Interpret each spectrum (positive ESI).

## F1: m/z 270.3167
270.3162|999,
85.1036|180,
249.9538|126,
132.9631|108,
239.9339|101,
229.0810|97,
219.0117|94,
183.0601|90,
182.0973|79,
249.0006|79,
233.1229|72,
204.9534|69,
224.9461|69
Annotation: The ion is C18H40N+. This scan alone may not settle the call. It comes off at 513 s.

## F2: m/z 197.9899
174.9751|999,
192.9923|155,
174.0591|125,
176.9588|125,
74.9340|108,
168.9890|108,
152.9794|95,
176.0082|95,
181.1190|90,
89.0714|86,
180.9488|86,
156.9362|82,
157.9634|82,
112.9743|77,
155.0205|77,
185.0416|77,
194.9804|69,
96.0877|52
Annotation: Likely inorganic or metal-containing ion. This scan alone may not settle the call. Estimated probability 0.76. It comes off at 513 s.

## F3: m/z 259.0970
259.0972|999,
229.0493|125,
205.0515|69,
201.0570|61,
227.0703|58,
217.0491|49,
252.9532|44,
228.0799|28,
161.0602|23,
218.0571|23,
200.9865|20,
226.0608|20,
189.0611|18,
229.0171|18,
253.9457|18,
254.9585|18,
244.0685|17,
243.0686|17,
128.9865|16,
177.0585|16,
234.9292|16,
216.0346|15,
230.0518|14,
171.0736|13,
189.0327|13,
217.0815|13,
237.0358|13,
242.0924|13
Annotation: The ion is C15H15O4+. It comes off at 523 s.

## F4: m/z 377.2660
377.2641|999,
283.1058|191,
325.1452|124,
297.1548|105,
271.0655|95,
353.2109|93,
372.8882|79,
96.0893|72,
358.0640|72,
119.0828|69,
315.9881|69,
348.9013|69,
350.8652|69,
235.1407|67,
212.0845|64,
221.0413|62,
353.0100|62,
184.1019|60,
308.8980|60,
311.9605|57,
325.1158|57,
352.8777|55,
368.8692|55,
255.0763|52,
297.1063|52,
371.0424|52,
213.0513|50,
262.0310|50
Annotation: Best ion formula, uncertain: C21H38NaO4+. This ion alone may not settle the call. It comes off at 532 s.

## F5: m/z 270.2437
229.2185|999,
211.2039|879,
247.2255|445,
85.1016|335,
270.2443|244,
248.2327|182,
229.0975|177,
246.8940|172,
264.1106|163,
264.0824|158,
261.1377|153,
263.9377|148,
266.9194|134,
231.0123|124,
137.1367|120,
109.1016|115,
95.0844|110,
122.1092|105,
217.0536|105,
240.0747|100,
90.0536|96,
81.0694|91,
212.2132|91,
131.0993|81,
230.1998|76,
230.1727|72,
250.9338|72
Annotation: Best ion formula, uncertain: C16H32NO2+. Much of the strong signal is not assigned to this ion. It comes off at 540 s.

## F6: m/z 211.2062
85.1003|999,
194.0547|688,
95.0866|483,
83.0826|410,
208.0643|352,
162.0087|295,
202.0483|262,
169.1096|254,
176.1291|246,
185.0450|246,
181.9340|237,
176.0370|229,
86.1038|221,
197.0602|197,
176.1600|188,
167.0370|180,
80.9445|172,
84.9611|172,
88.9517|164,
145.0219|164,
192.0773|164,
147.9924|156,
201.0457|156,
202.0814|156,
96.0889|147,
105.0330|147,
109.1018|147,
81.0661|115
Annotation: Best ion formula, uncertain: C14H27O+. Much of the strong signal is not assigned to this ion. It comes off at 538 s.

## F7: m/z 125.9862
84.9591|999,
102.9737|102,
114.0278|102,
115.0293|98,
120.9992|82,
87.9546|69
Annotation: Reads as iron adduct ion (FeC3H6N2+). This scan alone may not settle the call. Estimated probability 0.70. It comes off at 524 s.

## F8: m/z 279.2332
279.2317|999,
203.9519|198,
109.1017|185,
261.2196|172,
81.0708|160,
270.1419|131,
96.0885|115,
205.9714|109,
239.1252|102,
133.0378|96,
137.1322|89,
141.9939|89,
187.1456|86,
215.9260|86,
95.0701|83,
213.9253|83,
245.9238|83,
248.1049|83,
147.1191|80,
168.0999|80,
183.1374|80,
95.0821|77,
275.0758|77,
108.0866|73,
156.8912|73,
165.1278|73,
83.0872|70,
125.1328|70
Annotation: Best ion formula, uncertain: C18H31O2+. It comes off at 537 s.

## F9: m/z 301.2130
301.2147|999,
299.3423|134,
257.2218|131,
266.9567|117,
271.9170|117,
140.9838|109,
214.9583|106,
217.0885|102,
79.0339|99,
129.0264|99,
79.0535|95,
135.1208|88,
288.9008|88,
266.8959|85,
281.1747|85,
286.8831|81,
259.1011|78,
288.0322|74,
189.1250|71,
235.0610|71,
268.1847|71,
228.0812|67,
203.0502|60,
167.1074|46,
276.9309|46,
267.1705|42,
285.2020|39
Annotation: The ion is C18H30NaO2+. This ion alone may not settle the call. It comes off at 537 s.

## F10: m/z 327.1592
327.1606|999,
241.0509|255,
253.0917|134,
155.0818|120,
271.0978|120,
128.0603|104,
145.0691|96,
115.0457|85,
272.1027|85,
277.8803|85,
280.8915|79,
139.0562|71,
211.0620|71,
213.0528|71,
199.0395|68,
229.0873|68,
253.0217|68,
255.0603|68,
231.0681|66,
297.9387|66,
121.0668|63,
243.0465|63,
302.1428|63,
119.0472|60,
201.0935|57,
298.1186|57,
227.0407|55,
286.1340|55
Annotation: The ion is C20H23O4+. It comes off at 544 s.

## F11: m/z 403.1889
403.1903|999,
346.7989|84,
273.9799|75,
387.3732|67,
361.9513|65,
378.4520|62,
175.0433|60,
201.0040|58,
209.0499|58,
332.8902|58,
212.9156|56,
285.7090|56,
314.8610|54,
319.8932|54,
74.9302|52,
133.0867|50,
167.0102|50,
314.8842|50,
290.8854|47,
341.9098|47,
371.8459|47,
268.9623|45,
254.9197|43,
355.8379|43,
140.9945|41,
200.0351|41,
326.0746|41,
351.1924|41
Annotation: Best ion formula, uncertain: C24H28NaO4+. This ion alone may not settle the call. It comes off at 531 s.

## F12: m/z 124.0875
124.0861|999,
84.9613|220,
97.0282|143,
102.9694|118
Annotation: Best ion formula, uncertain: C6H10N3+. This scan alone may not settle the call. It comes off at 525 s.

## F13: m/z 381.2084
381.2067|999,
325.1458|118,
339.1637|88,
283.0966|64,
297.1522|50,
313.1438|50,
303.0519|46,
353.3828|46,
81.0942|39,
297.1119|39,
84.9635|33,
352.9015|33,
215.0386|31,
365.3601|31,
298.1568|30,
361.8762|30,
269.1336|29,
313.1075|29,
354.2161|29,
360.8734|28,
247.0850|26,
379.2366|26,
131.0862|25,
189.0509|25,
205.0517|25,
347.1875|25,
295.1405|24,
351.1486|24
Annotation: Best ion formula, uncertain: C24H29O4+. This scan alone may not settle the call. It comes off at 532 s.

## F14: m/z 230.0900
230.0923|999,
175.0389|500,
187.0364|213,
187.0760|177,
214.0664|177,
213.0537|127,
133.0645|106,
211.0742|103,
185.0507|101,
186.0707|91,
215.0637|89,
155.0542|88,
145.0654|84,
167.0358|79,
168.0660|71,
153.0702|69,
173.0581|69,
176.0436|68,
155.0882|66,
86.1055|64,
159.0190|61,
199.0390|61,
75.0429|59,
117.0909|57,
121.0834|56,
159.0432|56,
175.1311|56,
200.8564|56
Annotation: Best ion formula, uncertain: C14H13O3+. What was isolated is the M+1 isotope of that ion. It comes off at 538 s.

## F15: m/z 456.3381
456.3386|999 precursor,
412.2768|148 C28H34N3+,
413.2792|37,
368.2137|36,
426.2916|21 C29H36N3+,
398.2714|8,
427.2959|7,
263.1560|6
Annotation: Likely ethyl violet, CCN(CC)c1ccc(C(=C2C=CC(=[N+](CC)CC)C=C2)c2ccc(N(CC)CC)cc2)cc1 (C31H42N3, [M]+). Estimated probability 0.81. It comes off at 511 s.
Candidates for C31H42N3 [M]+, with the chance of each: ethyl violet, CCN(CC)c1ccc(C(=C2C=CC(=[N+](CC)CC)C=C2)c2ccc(N(CC)CC)cc2)cc1, p=81% | other, p=19%

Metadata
Source: Citrus sinensis
MS platform: maXis 4G
Preparation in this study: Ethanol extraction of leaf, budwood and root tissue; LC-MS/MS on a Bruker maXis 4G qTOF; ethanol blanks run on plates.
Setting: orchard grove
Strain: Hamlin scion
Genotype: rootstock Swingle
Extract: ethanol
Disease rating: 3
Material: Budwood
Title: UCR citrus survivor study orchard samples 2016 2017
